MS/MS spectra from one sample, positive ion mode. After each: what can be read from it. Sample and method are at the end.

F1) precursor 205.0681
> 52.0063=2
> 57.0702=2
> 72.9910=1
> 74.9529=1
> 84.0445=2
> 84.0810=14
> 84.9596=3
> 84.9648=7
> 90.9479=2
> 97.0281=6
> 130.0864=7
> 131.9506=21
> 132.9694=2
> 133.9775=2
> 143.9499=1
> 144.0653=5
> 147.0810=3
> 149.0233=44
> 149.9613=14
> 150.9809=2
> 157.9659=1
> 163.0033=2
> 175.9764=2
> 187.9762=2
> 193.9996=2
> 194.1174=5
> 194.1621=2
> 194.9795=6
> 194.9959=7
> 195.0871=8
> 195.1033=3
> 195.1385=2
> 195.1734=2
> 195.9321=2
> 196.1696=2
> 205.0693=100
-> Small ions: 84.0810 C5H10N+. Often a marker: 84.0810 (lysine or pipecolate immonium); isomers are possible.

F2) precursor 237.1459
> 57.0701=5 C4H9+ (loss of C8H13NaO3)
> 67.0544=10 C5H7+ (loss of C7H15NaO3)
> 69.0696=5 C5H9+ (loss of C7H13NaO3)
> 79.0543=27 C6H7+ (loss of C6H15NaO3)
> 81.0700=16 C6H9+ (loss of C6H13NaO3)
> 85.1013=13 C6H13+ (loss of C6H9NaO3)
> 91.0543=5 C7H7+ (loss of C5H15NaO3)
> 93.0700=21 C7H9+ (loss of C5H13NaO3)
> 95.0855=17 C7H11+ (loss of C5H11NaO3)
> 97.0647=11 C6H9O+ (loss of C6H13NaO2)
> 107.0854=14 C8H11+ (loss of C4H11NaO3)
> 109.0648=6 C7H9O+ (loss of C5H13NaO2)
> 109.1010=3 C8H13+ (loss of C4H9NaO3)
> 113.0960=22 C7H13O+ (loss of C5H9NaO2)
> 117.0696=5 C9H9+ (loss of C3H13NaO3)
> 119.0860=3 C9H11+ (loss of C3H11NaO3)
> 121.0649=34 C8H9O+ (loss of C4H13NaO2)
> 121.1013=4 C9H13+ (loss of C3H9NaO3)
> 123.0805=5 C8H11O+ (loss of C4H11NaO2)
> 131.0851=8 C10H11+ (loss of C2H11NaO3)
> 135.0805=44 C9H11O+ (loss of C3H11NaO2)
> 135.1169=5 C10H15+ (loss of C2H7NaO3)
> 145.1010=4 C11H13+ (loss of CH9NaO3)
> 157.1015=2
> 159.1165=8 C12H15+ (loss of H7NaO3)
> 173.1324=13
> 183.1169=5
> 195.1039=2
> 195.1375=20 C12H19O2+ (loss of H3NaO)
> 195.1735=3
> 195.9962=3
> 201.1274=20
> 213.9227=5
> 219.1378=22
> 219.1732=5
> 237.1464=100 C12H22NaO3+ (precursor)
-> Tentative composition C12H22NaO3+. The call may need more than this one scan. (p = 0.77).

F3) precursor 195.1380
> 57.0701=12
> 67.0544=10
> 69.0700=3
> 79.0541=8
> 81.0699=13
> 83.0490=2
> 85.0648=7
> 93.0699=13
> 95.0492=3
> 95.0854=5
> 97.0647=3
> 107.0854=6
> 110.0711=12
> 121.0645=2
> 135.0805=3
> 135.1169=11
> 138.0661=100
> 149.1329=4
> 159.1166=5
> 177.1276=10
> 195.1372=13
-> Composition C12H19O2+; not identified further.

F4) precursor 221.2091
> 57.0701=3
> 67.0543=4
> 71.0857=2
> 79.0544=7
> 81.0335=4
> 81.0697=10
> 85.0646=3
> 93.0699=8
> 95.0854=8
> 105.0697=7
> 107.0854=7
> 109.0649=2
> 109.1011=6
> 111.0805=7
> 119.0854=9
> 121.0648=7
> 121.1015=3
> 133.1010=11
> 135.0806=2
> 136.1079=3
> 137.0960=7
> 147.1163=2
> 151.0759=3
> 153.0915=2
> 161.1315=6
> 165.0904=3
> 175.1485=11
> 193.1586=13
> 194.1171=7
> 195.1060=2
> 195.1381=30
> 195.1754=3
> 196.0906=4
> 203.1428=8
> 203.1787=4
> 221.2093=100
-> Unknown.

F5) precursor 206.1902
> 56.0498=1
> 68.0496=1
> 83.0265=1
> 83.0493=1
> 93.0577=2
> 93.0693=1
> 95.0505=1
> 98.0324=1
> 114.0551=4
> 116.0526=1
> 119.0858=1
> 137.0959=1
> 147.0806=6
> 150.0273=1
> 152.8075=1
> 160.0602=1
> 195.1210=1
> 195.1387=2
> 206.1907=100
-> Small ions: 119.0858 C9H11+, 93.0693 C7H9+, 68.0496 C4H6N+, 56.0498 C3H6N+.

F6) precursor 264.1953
> 73.0285=5 C3H5O2+ (loss of C13H21N)
> 75.0260=2
> 80.0496=16 C5H6N+ (loss of C11H20O2)
> 152.0707=100 C8H10NO2+ (loss of C8H16)
> 195.1384=5 C12H19O2+ (loss of C4H7N)
> 246.2219=2
> 255.1689=5
> 264.1957=49 C16H26NO2+ (precursor)
-> C16H26NO2+; most likely C16H26NO2 as [M]+. No structure assigned. (p = 0.81).

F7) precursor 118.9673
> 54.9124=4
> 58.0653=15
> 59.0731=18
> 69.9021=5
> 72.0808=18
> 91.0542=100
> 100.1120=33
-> Unknown.

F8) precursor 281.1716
> 67.0544=9 C5H7+
> 69.0700=7 C5H9+
> 71.0491=8 C4H7O+
> 75.0262=8
> 79.0543=6 C6H7+
> 81.0698=22 C6H9+
> 83.0491=5 C5H7O+ (loss of C9H19NaO3)
> 91.0549=5 C7H7+ (loss of C7H19NaO4)
> 93.0700=9 C7H9+ (loss of C7H17NaO4)
> 95.0495=16 C6H7O+ (loss of C8H19NaO3)
> 95.0854=17 C7H11+ (loss of C7H15NaO4)
> 99.0803=9 C6H11O+ (loss of C8H15NaO3)
> 109.0648=6 C7H9O+ (loss of C7H17NaO3)
> 109.1011=6 C8H13+ (loss of C6H13NaO4)
> 119.0852=6 C9H11+ (loss of C5H15NaO4)
> 121.1015=8 C9H13+ (loss of C5H13NaO4)
> 123.0414=7 C5H8NaO2+ (loss of C9H18O2)
> 123.0807=5 C8H11O+ (loss of C6H15NaO3)
> 123.1160=5 C9H15+ (loss of C5H11NaO4)
> 125.0207=22 C4H6NaO3+ (loss of C10H20O)
> 137.0576=19 C6H10NaO2+ (loss of C8H16O2)
> 137.0959=5 C9H13O+ (loss of C5H13NaO3)
> 153.0528=7 C6H10NaO3+ (loss of C8H16O)
> 157.0259=23
> 165.0876=28
> 167.0314=48 C6H8NaO4+ (loss of C8H18)
> 181.0475=8 C7H10NaO4+ (loss of C7H16)
> 187.0164=22
> 193.1203=100 C10H18NaO2+ (loss of C4H8O2)
> 195.0865=96
> 195.1374=33 C12H19O2+ (loss of C2H7NaO2)
> 207.0231=50
> 263.1272=5
> 263.1630=7
> 263.1998=9
> 281.1724=47 C14H26NaO4+ (precursor)
-> Tentative composition C14H26NaO4+. The call may need more than this one scan. (p = 0.57).

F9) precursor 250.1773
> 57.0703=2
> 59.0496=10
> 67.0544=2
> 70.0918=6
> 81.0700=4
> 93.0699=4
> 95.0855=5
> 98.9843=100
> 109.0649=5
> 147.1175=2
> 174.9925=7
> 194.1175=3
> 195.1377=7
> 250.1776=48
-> Small ions: 95.0855 C7H11+, 59.0496 C3H7O+.

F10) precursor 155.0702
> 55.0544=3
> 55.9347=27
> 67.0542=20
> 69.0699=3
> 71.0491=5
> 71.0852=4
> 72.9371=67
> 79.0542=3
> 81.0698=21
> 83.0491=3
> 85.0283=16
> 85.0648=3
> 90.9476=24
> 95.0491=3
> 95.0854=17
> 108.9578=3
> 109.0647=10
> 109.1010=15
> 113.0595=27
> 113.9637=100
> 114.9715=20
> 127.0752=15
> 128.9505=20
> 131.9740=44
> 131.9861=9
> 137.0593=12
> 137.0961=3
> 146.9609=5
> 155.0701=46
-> Composition C8H11O3+; not identified further. Some main peaks are unassigned, so the spectrum may be mixed.

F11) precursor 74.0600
> 52.6044=1
> 56.0498=35 C3H6N+ (loss of H2O)
> 57.0338=15 C3H5O+ (loss of NH3)
> 69.6769=9
> 74.0601=100 C3H8NO+ (precursor)
-> C3H8NO+; most likely C3H7NO as [M+H]+. No structure assigned. (p = 0.89).
Structure candidates for C3H7NO [M+H]+, most likely first: Aminoacetone, CC(=O)CN (0.39) | Propanamide, CCC(N)=O (0.09) | 2-aminoprop-2-en-1-ol, C=C(N)CO (0.03) | something else (0.49)

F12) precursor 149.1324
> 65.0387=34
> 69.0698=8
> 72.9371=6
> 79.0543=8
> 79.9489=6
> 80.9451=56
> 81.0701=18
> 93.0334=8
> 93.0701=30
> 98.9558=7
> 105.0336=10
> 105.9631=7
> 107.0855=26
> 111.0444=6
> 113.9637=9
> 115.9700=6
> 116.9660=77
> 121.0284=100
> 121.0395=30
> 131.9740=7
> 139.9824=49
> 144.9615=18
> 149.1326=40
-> Tentative composition C11H17+.

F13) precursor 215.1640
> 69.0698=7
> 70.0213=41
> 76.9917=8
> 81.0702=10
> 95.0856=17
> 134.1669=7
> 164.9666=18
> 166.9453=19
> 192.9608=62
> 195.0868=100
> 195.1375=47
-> Tentative composition C12H23O3+. The call may need more than this one scan. Some main peaks are unassigned, so the spectrum may be mixed.

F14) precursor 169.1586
> 55.0182=7 C3H3O+ (loss of C8H18)
> 55.0545=24 C4H7+ (loss of C7H14O)
> 57.0338=69 C3H5O+ (loss of C8H16)
> 57.0701=8 C4H9+ (loss of C7H12O)
> 67.0542=28 C5H7+ (loss of C6H14O)
> 69.0701=48 C5H9+ (loss of C6H12O)
> 71.0491=36 C4H7O+ (loss of C7H14)
> 79.0541=19 C6H7+ (loss of C5H14O)
> 80.9451=8
> 81.0700=65 C6H9+ (loss of C5H12O)
> 83.0854=15 C6H11+ (loss of C5H10O)
> 85.0284=9
> 85.0647=18 C5H9O+ (loss of C6H12)
> 93.0568=6
> 93.0700=16
> 95.0856=100 C7H11+ (loss of C4H10O)
> 97.1013=19 C7H13+ (loss of C4H8O)
> 99.0442=7
> 99.0803=8 C6H11O+ (loss of C5H10)
> 105.0698=5
> 107.0855=6 C8H11+ (loss of C3H10O)
> 109.0648=19
> 109.1013=31 C8H13+ (loss of C3H8O)
> 114.9709=8
> 116.9662=61
> 123.0803=18
> 123.1168=16 C9H15+ (loss of C2H6O)
> 128.9507=15
> 133.1012=5
> 141.0916=5
> 141.9792=4
> 144.9611=15
> 146.9610=7
> 151.0757=6
> 151.1484=24 C11H19+ (loss of H2O)
> 169.1584=17 C11H21O+ (precursor)
-> C11H21O+; most likely C11H20O as [M+H]+. No structure assigned. (p = 0.84).
Structure candidates for C11H20O [M+H]+, most likely first: 4,8-Dimethylnona-3,7-dien-2-ol, CC(C)=CCCC(C)=CC(C)O (0.09) | 5,7-dimethylnon-5-en-2-one, CCC(C)C=C(C)CCC(C)=O (0.07) | 6,8-dimethylnon-5-en-2-one, CC(=O)CCC=C(C)CC(C)C (0.06) | 5-methyldec-5-en-2-one, CCCCC=C(C)CCC(C)=O (0.06) | something else (0.72)

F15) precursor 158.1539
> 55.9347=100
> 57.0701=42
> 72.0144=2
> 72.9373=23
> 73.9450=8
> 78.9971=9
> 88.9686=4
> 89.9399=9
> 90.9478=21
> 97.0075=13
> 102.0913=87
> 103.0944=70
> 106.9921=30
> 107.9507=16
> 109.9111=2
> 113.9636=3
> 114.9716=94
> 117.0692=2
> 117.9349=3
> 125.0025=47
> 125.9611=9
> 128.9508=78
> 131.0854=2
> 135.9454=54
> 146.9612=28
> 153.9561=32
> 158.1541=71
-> C9H20NO+; most likely C9H19NO as [M+H]+. No structure assigned. Some main peaks are unassigned, so the spectrum may be mixed.

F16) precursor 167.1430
> 55.0545=11 C4H7+ (loss of C7H12O)
> 57.0337=8 C3H5O+ (loss of C8H14)
> 67.0543=28 C5H7+ (loss of C6H12O)
> 69.0700=13 C5H9+ (loss of C6H10O)
> 71.0492=32 C4H7O+ (loss of C7H12)
> 79.0542=11 C6H7+ (loss of C5H12O)
> 80.9451=26
> 81.0698=35 C6H9+ (loss of C5H10O)
> 83.0491=13 C5H7O+ (loss of C6H12)
> 83.0854=29 C6H11+ (loss of C5H8O)
> 84.9596=23
> 85.0646=8 C5H9O+ (loss of C6H10)
> 93.0700=36 C7H9+ (loss of C4H10O)
> 95.0494=6 C6H7O+ (loss of C5H12)
> 97.0646=27 C6H9O+ (loss of C5H10)
> 98.9550=8
> 105.0695=6 C8H9+ (loss of C3H10O)
> 107.0854=49 C8H11+ (loss of C3H8O)
> 109.0647=23 C7H9O+ (loss of C4H10)
> 109.1011=9 C8H13+ (loss of C3H6O)
> 111.0804=6 C7H11O+ (loss of C4H8)
> 114.9710=7
> 115.9699=13
> 116.9663=81
> 117.9594=8
> 121.1011=30 C9H13+ (loss of C2H6O)
> 123.1167=23 C9H15+ (loss of C2H4O)
> 125.0959=8 C8H13O+ (loss of C3H6)
> 138.9857=8
> 139.9824=67
> 142.9668=12
> 143.9669=13
> 144.9614=33
> 149.0964=13
> 149.1322=33 C11H17+ (loss of H2O)
> 167.1426=100 C11H19O+ (precursor)
-> Tentative composition C11H19O+. (p = 0.70).
